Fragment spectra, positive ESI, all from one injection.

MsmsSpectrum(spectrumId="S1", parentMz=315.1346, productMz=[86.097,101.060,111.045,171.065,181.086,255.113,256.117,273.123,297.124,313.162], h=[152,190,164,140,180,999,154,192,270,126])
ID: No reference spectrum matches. Ranked ion formulas (unconfirmed): C17H19N2O4+ (78% of fragment height). If right, neutral C17H18N2O4, [M+H]+. Under C17H19N2O4+: peaks explained: 297.124 C17H17N2O3+, 273.123 C15H17N2O3+, 255.113 C15H15N2O2+, 181.086 C10H13O3+, 171.065 C8H11O4+, 111.045 C6H7O2+, 101.060 C5H9O2+, 86.097 C5H12N+. It comes off at 5.2 min.

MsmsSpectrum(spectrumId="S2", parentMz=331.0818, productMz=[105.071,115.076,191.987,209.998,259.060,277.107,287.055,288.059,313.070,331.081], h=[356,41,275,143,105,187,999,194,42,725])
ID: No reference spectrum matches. No confident formula. Small ions: 105.071 C8H9+. It comes off at 5.1 min.

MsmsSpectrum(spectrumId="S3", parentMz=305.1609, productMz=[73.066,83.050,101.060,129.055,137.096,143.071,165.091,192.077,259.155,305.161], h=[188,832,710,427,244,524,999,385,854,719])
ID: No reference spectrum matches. Ranked ion formulas (unconfirmed): C15H21N4O3+ (89% of fragment height); C14H25O7+ (83% of fragment height). If right, neutral C15H20N4O3, [M+H]+. Under C15H21N4O3+: assigned ions: 259.155 C14H19N4O+, 192.077 C9H10N3O2+, 165.091 C10H13O2+, 143.071 C7H11O3+, 137.096 C9H13O+, 129.055 C6H9O3+, 101.060 C5H9O2+, 83.050 C5H7O+, 73.066 C4H9O+. Mass differences fit CH2O2 to 259.155. It comes off at 5.1 min.

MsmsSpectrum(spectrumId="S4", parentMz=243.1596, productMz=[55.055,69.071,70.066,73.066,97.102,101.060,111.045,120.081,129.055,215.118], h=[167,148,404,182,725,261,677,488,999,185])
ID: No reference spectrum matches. No confident formula. Mass differences fit C6H10O4 to 97.102. Small ions: 120.081 C8H10N+, 111.045 C6H7O2+, 101.060 C5H9O2+, 97.102 C7H13+, 73.066 C4H9O+, 70.066 C4H8N+, 69.071 C5H9+, 55.055 C4H7+. Possible markers: 120.081 (phenylalanine immonium), 70.066 (proline immonium). It comes off at 5.2 min.

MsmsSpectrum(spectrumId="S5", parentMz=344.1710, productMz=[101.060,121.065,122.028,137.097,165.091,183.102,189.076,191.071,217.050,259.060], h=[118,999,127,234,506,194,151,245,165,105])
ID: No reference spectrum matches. No confident formula. Small ions: 101.060 C5H9O2+. It comes off at 5.0 min.

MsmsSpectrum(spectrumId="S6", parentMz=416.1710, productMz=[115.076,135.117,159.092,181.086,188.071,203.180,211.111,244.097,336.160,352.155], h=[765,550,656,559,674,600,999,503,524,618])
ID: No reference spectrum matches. Ranked ion formulas (unconfirmed): C23H22N5O3+ (94% of fragment height). Mass differences fit CH2O2 + H2O to 352.155. Small ions: 159.092 C10H11N2+, 135.117 C10H15+. Possible markers: 159.092 (tryptophan immonium). It comes off at 5.3 min.

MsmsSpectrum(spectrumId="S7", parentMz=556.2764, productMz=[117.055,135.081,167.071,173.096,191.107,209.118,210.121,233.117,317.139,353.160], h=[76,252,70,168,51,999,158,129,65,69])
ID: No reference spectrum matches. Ranked ion formulas (unconfirmed): C27H42NO11+ (93% of fragment height). Small ions: 117.055 C5H9O3+. It comes off at 5.0 min.

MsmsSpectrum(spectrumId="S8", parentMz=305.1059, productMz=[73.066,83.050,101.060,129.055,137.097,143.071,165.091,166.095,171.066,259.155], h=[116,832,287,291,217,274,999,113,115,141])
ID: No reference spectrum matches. Ranked ion formulas (unconfirmed): C13H21O6S+ (82% of fragment height). Small ions: 101.060 C5H9O2+, 83.050 C5H7O+, 73.066 C4H9O+. It comes off at 5.0 min.

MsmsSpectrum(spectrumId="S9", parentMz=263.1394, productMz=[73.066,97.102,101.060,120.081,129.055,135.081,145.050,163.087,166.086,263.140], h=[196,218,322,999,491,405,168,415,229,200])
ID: Best ion formula, uncertain: C14H19N2O3+. Another ion of the same compound would help confirm this. It comes off at 5.3 min.
Annotated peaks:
  263.140 C14H19N2O3+ (precursor)
  166.086 C9H12NO2+ loss of C5H7NO
  163.087 C9H11N2O+
  135.081 C9H11O+
  129.055 C6H9O3+
  120.081 C8H10N+
  101.060 C5H9O2+
  97.102 C7H13+
  73.066 C4H9O+

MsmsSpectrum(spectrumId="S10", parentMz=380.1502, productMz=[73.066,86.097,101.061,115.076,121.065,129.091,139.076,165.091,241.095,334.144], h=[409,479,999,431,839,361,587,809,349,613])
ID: Best ion formula, uncertain: C22H22NO5+. This scan alone may not settle the call. It comes off at 5.1 min.
Annotated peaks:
  334.144 C21H20NO3+ loss of CH2O2
  241.095 C11H15NO5+•
  165.091 C10H13O2+
  139.076 C8H11O2+
  129.091 C7H13O2+
  121.065 C8H9O+
  115.076 C6H11O2+
  101.061 C5H9O2+
  86.097 C5H12N+
  73.066 C4H9O+

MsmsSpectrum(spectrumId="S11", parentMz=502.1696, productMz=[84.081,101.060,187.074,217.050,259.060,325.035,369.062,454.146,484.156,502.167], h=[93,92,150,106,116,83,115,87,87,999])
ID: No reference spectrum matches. No confident formula. Small ions: 101.060 C5H9O2+, 84.081 C5H10N+. Possible markers: 84.081 (lysine or pipecolate immonium). It comes off at 5.3 min.

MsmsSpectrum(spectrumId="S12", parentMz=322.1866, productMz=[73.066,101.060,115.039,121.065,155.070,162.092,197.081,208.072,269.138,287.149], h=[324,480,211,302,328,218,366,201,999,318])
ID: Composition C14H28NO7+; not identified further. This scan alone may not settle the call. It comes off at 5.0 min.
Annotated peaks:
  287.149 C14H23O6+ loss of H2O + NH3
  269.138 C14H21O5+ loss of 2 H2O + NH3
  162.092 C10H12NO+
  155.070 C8H11O3+
  121.065 C8H9O+
  115.039 C5H7O3+
  101.060 C5H9O2+
  73.066 C4H9O+

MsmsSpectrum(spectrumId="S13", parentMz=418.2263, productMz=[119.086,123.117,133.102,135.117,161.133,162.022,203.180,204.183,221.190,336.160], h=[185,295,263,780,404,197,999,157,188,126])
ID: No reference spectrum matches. No confident formula. Small ions: 161.133 C12H17+, 135.117 C10H15+, 133.102 C10H13+, 123.117 C9H15+, 119.086 C9H11+. It comes off at 5.0 min.

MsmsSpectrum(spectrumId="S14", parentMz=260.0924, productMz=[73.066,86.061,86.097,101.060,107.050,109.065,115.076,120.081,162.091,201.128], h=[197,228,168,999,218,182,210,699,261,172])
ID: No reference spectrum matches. Ranked ion formulas (unconfirmed): C14H14NO4+ (84% of fragment height). If right, neutral C14H13NO4, [M+H]+. Under C14H14NO4+: fragment formulas: 162.091 C10H12NO+, 120.081 C8H10N+, 109.065 C7H9O+, 107.050 C7H7O+, 101.060 C5H9O2+, 86.061 C4H8NO+, 73.066 C4H9O+. It comes off at 5.2 min.

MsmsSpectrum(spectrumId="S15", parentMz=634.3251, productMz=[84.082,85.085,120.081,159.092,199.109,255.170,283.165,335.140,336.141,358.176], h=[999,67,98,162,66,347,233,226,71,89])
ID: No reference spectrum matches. No confident formula. Small ions: 159.092 C10H11N2+, 120.081 C8H10N+, 84.082 C5H10N+. Possible markers: 159.092 (tryptophan immonium), 84.082 (lysine or pipecolate immonium). It comes off at 5.1 min.

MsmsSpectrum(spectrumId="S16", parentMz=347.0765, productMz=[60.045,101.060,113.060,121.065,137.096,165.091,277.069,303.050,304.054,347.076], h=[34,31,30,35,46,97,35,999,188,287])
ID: Best ion formula, uncertain: C17H15O8+. This scan alone may not settle the call. It comes off at 5.1 min.
Annotated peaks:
  347.076 C17H15O8+ (precursor)
  303.050 C15H11O7+ loss of C2H4O

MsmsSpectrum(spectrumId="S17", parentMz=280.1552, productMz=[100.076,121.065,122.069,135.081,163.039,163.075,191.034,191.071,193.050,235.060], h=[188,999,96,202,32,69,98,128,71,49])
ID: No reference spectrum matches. Ranked ion formulas (unconfirmed): C15H22NO4+ (79% of fragment height). Under C15H22NO4+: assigned ions: 193.050 C10H9O4+, 191.071 C11H11O3+, 163.075 C10H11O2+, 135.081 C9H11O+, 121.065 C8H9O+. It comes off at 5.3 min.

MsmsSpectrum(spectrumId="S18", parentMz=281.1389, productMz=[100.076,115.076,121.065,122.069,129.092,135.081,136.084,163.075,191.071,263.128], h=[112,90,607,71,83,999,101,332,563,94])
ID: Likely formula C15H20O5 ([M+H]+, ion C15H21O5+). It comes off at 5.2 min.
Annotated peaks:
  263.128 C15H19O4+ loss of H2O
  191.071 C11H11O3+ loss of C4H10O2
  163.075 C10H11O2+
  135.081 C9H11O+
  129.092 C7H13O2+
  121.065 C8H9O+
  115.076 C6H11O2+

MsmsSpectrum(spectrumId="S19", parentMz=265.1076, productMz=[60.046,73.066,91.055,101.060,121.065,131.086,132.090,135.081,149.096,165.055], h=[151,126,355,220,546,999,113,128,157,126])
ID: Best ion formula, uncertain: C14H17O5+. It comes off at 5.1 min.
Annotated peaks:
  165.055 C9H9O3+
  149.096 C10H13O+
  135.081 C9H11O+
  131.086 C10H11+
  121.065 C8H9O+
  101.060 C5H9O2+
  91.055 C7H7+
  73.066 C4H9O+

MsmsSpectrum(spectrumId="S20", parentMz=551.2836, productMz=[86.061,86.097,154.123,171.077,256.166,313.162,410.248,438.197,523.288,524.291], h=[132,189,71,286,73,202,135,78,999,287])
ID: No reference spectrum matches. No confident formula. Small ions: 171.077 C7H11N2O3+, 86.097 C5H12N+, 86.061 C4H8NO+. Possible markers: 86.097 (leucine or isoleucine immonium). It comes off at 5.0 min.

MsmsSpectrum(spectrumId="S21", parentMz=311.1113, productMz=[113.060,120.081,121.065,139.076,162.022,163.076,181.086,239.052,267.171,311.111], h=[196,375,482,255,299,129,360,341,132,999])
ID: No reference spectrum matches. No confident formula. Small ions: 120.081 C8H10N+, 113.060 C6H9O2+. Possible markers: 120.081 (phenylalanine immonium). It comes off at 5.2 min.

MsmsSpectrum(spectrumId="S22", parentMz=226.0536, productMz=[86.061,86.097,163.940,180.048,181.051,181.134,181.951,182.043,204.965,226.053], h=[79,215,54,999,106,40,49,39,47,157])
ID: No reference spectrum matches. Ranked ion formulas (unconfirmed): C10H12NO3S+ (58% of fragment height). If right, neutral C10H11NO3S, [M+H]+. Under C10H12NO3S+: peaks explained: 180.048 C9H10NOS+, 86.061 C4H8NO+. Mass differences fit CH2O2 to 180.048. It comes off at 5.2 min.

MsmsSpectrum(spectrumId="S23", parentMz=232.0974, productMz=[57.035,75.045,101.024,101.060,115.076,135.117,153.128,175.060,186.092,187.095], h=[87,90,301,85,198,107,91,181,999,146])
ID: Best ion formula, uncertain: C13H14NO3+. It comes off at 5.2 min.
Annotated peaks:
  186.092 C12H12NO+ loss of CH2O2
  101.060 C5H9O2+
  101.024 C4H5O3+
  75.045 C3H7O2+
  57.035 C3H5O+

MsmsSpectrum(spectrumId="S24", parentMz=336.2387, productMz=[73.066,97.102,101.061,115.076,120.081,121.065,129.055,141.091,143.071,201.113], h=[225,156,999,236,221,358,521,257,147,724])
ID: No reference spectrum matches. Ranked ion formulas (unconfirmed): C16H34NO6+ (83% of fragment height). Small ions: 120.081 C8H10N+, 101.061 C5H9O2+, 97.102 C7H13+, 73.066 C4H9O+. Possible markers: 120.081 (phenylalanine immonium). It comes off at 5.0 min.

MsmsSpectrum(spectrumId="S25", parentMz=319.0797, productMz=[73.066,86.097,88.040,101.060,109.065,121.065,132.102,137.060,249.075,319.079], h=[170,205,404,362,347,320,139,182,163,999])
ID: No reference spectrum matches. Ranked ion formulas (unconfirmed): C10H16N4O6P+ (96% of fragment height). Small ions: 109.065 C7H9O+, 101.060 C5H9O2+, 88.040 C3H6NO2+, 86.097 C5H12N+, 73.066 C4H9O+. Possible markers: 86.097 (leucine or isoleucine immonium). It comes off at 5.2 min.

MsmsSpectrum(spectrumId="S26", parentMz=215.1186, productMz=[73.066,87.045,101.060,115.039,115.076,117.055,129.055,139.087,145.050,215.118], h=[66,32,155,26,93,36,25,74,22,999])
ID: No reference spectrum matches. No confident formula. It comes off at 5.2 min.

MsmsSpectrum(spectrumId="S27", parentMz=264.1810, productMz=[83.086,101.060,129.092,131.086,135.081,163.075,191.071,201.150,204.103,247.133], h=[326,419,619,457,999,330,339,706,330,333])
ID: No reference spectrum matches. Ranked ion formulas (unconfirmed): C12H26NO5+ (68% of fragment height). Small ions: 129.092 C7H13O2+, 101.060 C5H9O2+, 83.086 C6H11+. It comes off at 5.0 min.

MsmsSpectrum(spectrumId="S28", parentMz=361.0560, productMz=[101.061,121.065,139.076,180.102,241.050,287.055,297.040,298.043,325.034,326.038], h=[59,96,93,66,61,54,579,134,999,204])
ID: Best ion formula, uncertain: C17H13O9+. It comes off at 5.2 min.
Annotated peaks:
  325.034 C17H9O7+ loss of 2 H2O
  297.040 C16H9O6+ loss of CH2O2 + H2O
  287.055 C15H11O6+ loss of C2H2O3
  241.050 C14H9O4+

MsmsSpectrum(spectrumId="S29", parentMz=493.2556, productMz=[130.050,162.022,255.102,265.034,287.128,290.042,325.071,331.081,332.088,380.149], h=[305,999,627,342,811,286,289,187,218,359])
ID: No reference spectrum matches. No confident formula. Small ions: 130.050 C5H8NO3+. It comes off at 5.1 min.

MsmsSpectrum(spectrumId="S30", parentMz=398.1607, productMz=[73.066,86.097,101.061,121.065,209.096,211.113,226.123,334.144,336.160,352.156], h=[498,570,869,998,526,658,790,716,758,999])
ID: Best ion formula, uncertain: C22H24NO6+. It comes off at 5.1 min.
Annotated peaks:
  352.156 C21H22NO4+ loss of CH2O2
  336.160 C21H22NO3+ loss of CH2O3
  334.144 C21H20NO3+ loss of CH2O2 + H2O
  226.123 C15H16NO+
  211.113 C15H15O+
  209.096 C15H13O+
  121.065 C8H9O+
  101.061 C5H9O2+
  86.097 C5H12N+
  73.066 C4H9O+

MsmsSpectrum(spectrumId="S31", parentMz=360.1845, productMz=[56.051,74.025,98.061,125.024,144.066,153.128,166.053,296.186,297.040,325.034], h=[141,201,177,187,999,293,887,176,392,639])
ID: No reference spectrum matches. No confident formula. Small ions: 144.066 C6H10NO3+, 98.061 C5H8NO+, 74.025 C2H4NO2+, 56.051 C3H6N+. It comes off at 5.3 min.

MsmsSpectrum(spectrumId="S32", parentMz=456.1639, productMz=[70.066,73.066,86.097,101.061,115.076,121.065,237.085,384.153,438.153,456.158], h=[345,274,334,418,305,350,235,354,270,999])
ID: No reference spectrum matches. Ranked ion formulas (unconfirmed): C17H31NO11P+ (91% of fragment height). Small ions: 115.076 C6H11O2+, 101.061 C5H9O2+, 86.097 C5H12N+, 70.066 C4H8N+. Possible markers: 86.097 (leucine or isoleucine immonium), 70.066 (proline immonium). It comes off at 5.1 min.

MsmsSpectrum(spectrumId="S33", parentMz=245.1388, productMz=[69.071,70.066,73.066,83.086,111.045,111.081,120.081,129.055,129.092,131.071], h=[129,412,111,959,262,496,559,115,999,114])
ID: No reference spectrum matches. No confident formula. Mass differences fit C6H10O5 to 83.086. Small ions: 129.092 C7H13O2+, 120.081 C8H10N+, 111.081 C7H11O+, 111.045 C6H7O2+, 83.086 C6H11+, 73.066 C4H9O+, 70.066 C4H8N+, 69.071 C5H9+. Possible markers: 120.081 (phenylalanine immonium), 70.066 (proline immonium). It comes off at 5.0 min.

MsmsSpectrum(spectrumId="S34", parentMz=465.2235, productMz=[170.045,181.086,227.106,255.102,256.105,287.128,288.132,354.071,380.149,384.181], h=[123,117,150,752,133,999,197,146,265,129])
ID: Best ion formula, uncertain: C23H33N2O8+. It comes off at 5.1 min.
Annotated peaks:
  384.181 C22H26NO5+ loss of CH7NO3
  380.149 C22H22NO5+ loss of CH11NO3
  287.128 C17H19O4+
  255.102 C16H15O3+
  227.106 C15H15O2+
  181.086 C10H13O3+
  170.045 C7H8NO4+

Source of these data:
Sample origin: Fusarium fujikuroi
MS platform: Q Exactive
Study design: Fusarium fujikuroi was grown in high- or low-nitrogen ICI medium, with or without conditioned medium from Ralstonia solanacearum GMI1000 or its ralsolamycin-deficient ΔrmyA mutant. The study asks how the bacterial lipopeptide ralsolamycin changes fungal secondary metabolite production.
Material: culture extract
Medium: low-nitrogen ICI medium (6 mM NH4NO3)
Treatment: unconditioned medium control
Project: Fusarium
